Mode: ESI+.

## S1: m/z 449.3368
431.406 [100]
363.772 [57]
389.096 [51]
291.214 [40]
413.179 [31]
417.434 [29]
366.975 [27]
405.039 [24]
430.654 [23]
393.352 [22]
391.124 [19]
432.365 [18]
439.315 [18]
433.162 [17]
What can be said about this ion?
Ion formula probably C26H45N2O4+. This scan alone may not settle the call. Some main peaks are unassigned, so the spectrum may be mixed. It comes off at 740 s.

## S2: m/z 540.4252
540.426 [100] "C31H58NO6+ (precursor)"
270.279 [28] "C17H36NO+"
197.081 [7] "C10H13O4+"
169.086 [6] "C9H13O3+"
297.170 [4] "C16H25O5+"
271.283 [3]
288.290 [2] "C17H38NO2+"
522.416 [2] "C31H56NO5+"
115.075 [1] "C6H11O2+"
Which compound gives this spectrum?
Ion formula probably C31H58NO6+. This scan alone may not settle the call. It comes off at 745 s.

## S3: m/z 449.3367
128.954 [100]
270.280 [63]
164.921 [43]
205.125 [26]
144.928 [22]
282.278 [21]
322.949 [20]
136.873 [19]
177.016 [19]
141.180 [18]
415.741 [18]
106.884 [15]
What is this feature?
Ion formula probably C26H45N2O4+. This scan alone may not settle the call. It comes off at 749 s.

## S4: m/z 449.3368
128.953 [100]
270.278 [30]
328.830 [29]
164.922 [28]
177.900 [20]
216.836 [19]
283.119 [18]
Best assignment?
Ion formula probably C26H45N2O4+. This scan alone may not settle the call. It comes off at 758 s.

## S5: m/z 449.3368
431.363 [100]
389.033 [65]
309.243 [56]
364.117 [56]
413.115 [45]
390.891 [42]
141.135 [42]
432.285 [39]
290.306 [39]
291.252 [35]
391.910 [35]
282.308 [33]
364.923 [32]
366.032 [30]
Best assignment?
Ion formula probably C26H45N2O4+. This scan alone may not settle the call. Some main peaks are unassigned, so the spectrum may be mixed. It comes off at 759 s.

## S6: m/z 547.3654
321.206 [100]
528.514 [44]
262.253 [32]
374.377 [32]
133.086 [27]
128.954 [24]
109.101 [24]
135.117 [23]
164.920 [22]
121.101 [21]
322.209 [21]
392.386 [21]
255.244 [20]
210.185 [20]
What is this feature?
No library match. No formula scored well. Fragments with one fitting formula: 135.117 C10H15+, 133.086 C6H13O3+, 121.101 C9H13+, 109.101 C8H13+. Commonly read as 133.086 (polyethylene glycol unit), though other structures fit. It comes off at 760 s.

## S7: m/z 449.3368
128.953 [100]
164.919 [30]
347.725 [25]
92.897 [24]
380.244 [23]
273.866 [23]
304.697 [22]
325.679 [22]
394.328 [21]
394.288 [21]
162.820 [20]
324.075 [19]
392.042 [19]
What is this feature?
Ion formula C26H45N2O4+; adduct and structure open. This scan alone may not settle the call. It comes off at 768 s.

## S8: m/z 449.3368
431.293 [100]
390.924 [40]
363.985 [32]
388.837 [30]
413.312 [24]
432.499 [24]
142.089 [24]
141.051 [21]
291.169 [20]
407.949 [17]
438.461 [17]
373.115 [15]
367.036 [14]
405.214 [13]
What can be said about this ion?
Ion formula probably C26H45N2O4+. This scan alone may not settle the call. Some main peaks are unassigned, so the spectrum may be mixed. It comes off at 769 s.

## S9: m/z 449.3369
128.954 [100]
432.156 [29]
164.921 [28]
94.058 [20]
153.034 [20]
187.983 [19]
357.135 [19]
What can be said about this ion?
Ion formula C26H45N2O4+; adduct and structure open. This scan alone may not settle the call. It comes off at 778 s.

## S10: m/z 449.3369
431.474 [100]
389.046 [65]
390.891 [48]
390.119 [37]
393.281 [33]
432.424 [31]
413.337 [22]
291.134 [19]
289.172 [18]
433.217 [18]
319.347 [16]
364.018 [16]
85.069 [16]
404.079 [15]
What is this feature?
Ion formula probably C26H45N2O4+. This scan alone may not settle the call. Some main peaks are unassigned, so the spectrum may be mixed. It comes off at 779 s.

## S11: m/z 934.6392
415.175 [100] "C23H27O7+"
527.300 [94] "C31H43O7+"
471.237 [82] "C27H35O7+"
563.227 [34]
619.290 [23]
675.353 [23]
731.415 [20]
583.363 [19] "C35H51O7+"
219.174 [16] "C15H23O+"
639.425 [13] "C39H59O7+"
581.238 [12] "C32H37O10+"
787.478 [4]
What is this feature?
[M+NH4]+ of C56H84O10; best candidate, uncertain: CC(C)(C)c1cc(CCC(=O)OCC(CO)(COC(=O)CCc2cc(C(C)(C)C)c(O)c(C(C)(C)C)c2)COC(=O)CCc2cc(C(C)(C)C)c(O)c(C(C)(C)C)c2)cc(C(C)(C)C)c1O. It comes off at 782 s.
Structure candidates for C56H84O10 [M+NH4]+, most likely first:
  0.70 CC(C)(C)c1cc(CCC(=O)OCC(CO)(COC(=O)CCc2cc(C(C)(C)C)c(O)c(C(C)(C)C)c2)COC(=O)CCc2cc(C(C)(C)C)c(O)c(C(C)(C)C)c2)cc(C(C)(C)C)c1O
  0.30 none of these

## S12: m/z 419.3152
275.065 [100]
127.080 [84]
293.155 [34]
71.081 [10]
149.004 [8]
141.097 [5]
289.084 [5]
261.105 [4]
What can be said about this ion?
Ion formula probably C26H43O4+. This scan alone may not settle the call. Some main peaks are unassigned, so the spectrum may be mixed. It comes off at 788 s.

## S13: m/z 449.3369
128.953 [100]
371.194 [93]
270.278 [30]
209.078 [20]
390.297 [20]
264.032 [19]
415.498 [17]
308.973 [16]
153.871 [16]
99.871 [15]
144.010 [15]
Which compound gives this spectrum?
Ion formula C26H45N2O4+; adduct and structure open. This scan alone may not settle the call. It comes off at 791 s.

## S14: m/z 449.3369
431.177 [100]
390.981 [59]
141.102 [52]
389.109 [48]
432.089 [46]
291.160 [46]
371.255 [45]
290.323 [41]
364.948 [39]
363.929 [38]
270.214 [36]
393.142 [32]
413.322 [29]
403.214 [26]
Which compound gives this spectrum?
Ion formula probably C26H45N2O4+. This scan alone may not settle the call. Some main peaks are unassigned, so the spectrum may be mixed. It comes off at 792 s.

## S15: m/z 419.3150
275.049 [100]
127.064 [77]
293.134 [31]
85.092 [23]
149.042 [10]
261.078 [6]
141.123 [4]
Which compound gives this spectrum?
Ion formula probably C26H43O4+. This scan alone may not settle the call. Some main peaks are unassigned, so the spectrum may be mixed. It comes off at 796 s.

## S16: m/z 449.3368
298.310 [100] "C19H40NO+"
177.092 [81] "C11H13O2+"
128.953 [73]
164.921 [37]
299.312 [30]
Which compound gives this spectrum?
Ion formula probably C26H45N2O4+. This scan alone may not settle the call. It comes off at 806 s.

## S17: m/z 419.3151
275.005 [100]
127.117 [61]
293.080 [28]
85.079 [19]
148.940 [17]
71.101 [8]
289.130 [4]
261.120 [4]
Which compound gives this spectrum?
Ion formula C26H43O4+; adduct and structure open. This scan alone may not settle the call. Some main peaks are unassigned, so the spectrum may be mixed. It comes off at 817 s.

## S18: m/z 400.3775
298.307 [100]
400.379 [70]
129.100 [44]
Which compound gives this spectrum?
Ion formula probably C24H50NO3+. Some main peaks are unassigned, so the spectrum may be mixed. It comes off at 829 s.

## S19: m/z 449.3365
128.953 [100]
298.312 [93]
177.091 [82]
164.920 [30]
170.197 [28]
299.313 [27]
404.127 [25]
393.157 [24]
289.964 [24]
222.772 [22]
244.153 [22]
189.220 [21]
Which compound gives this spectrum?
Ion formula probably C26H45N2O4+. This scan alone may not settle the call. It comes off at 830 s.

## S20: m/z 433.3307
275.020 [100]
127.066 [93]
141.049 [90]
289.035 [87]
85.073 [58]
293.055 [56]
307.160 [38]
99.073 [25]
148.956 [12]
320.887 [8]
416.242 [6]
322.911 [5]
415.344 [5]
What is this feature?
Ion formula probably C27H45O4+. This scan alone may not settle the call. Some main peaks are unassigned, so the spectrum may be mixed. It comes off at 839 s.

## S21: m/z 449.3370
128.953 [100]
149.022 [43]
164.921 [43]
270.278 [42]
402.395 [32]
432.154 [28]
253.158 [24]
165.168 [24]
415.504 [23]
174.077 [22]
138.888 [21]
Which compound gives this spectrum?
Ion formula probably C26H45N2O4+. This scan alone may not settle the call. It comes off at 840 s.

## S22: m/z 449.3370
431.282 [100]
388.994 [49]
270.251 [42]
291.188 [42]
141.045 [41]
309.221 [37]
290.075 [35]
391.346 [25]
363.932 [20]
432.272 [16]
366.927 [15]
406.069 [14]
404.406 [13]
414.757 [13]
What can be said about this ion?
Ion formula probably C26H45N2O4+. This scan alone may not settle the call. Some main peaks are unassigned, so the spectrum may be mixed. It comes off at 841 s.

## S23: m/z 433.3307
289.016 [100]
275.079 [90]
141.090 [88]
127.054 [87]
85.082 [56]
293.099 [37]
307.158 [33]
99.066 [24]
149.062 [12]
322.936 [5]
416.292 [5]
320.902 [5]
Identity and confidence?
Ion formula probably C27H45O4+. This scan alone may not settle the call. Some main peaks are unassigned, so the spectrum may be mixed. It comes off at 847 s.

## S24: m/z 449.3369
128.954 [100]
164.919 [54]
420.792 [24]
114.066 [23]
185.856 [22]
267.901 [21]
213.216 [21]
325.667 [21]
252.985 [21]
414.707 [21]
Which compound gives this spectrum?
Ion formula probably C26H45N2O4+. This scan alone may not settle the call. It comes off at 849 s.

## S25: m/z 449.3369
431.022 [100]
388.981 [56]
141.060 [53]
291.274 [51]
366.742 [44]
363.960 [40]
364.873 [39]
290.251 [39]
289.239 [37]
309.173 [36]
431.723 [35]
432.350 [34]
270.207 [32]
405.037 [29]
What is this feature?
Ion formula probably C26H45N2O4+. This scan alone may not settle the call. Some main peaks are unassigned, so the spectrum may be mixed. It comes off at 850 s.

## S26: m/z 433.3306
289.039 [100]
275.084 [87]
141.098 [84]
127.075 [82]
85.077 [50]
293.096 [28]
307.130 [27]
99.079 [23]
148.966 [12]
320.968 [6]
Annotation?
Ion formula probably C27H45O4+. This scan alone may not settle the call. Some main peaks are unassigned, so the spectrum may be mixed. It comes off at 857 s.

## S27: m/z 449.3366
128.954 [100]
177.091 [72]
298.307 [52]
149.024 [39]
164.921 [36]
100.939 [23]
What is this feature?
Ion formula probably C26H45N2O4+. This scan alone may not settle the call. It comes off at 858 s.

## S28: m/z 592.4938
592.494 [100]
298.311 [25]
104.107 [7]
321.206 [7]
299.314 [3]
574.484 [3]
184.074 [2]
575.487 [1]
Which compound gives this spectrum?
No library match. Ranked ion formulas (unconfirmed): C36H66NO5+ 0.89. The first would be C36H65NO5 as [M+H]+. Under C36H66NO5+: fragments: 574.484 C36H64NO4+, 321.206 C19H29O4+, 298.311 C19H40NO+, 104.107 C5H14NO+. Precursor loses H2O to 574.484. It comes off at 861 s.

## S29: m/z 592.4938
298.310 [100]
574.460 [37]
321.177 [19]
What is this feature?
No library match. Ranked ion formulas (unconfirmed): C36H66NO5+ 0.12. It comes off at 861 s.

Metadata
Sample origin: Homo sapiens
Study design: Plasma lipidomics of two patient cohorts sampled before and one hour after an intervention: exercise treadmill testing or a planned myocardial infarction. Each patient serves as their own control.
Extract: modified Folch chloroform/methanol
Material: plasma
Method: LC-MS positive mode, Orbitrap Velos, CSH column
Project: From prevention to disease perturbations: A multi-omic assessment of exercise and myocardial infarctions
